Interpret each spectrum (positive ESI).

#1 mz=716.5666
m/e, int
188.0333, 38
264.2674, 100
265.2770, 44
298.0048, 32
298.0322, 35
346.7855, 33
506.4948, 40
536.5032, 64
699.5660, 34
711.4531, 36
Mass differences fit C6H12O6 to 536.5032. Fragments: 536.5032 C34H66NO3+, 506.4948 C33H64NO2+, 264.2674 C18H34N+, 188.0333 C10H6NO3+. Tentative composition C40H78NO9+. Eluted at 9.2 min.

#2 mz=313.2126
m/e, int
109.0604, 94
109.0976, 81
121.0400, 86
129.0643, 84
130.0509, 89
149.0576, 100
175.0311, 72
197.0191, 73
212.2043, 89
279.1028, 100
Tentative composition C16H29N2O4+. This scan alone may not settle the call. Eluted at 4.5 min.

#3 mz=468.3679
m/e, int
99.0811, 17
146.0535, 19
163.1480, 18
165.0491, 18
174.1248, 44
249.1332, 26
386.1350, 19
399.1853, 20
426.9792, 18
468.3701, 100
Fragments with one fitting formula: 163.1480 C12H19+. Eluted at 5.8 min.

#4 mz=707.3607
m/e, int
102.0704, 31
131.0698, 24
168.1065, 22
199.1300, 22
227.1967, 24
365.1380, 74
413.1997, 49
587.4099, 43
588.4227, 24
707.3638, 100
Unknown. Eluted at 6.1 min.

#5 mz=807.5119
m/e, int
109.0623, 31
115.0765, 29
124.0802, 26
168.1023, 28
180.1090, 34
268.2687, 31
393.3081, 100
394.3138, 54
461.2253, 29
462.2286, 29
Fragments with one fitting formula: 115.0765 C6H11O2+. Eluted at 5.4 min.

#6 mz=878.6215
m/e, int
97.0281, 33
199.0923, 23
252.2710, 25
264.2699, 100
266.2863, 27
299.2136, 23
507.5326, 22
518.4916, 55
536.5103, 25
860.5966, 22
Unassigned. Eluted at 8.9 min.

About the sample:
Species: Homo sapiens
Mass spectrometer: maXis
Study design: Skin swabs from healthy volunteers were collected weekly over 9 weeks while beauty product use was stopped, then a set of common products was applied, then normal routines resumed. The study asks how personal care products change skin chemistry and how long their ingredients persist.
This injection: method: C18 positive ESI, maXis Q-TOF; material: skin swab, Armpit; time: week 0.5; clinical group: healthy; treatment: personal products before study
Data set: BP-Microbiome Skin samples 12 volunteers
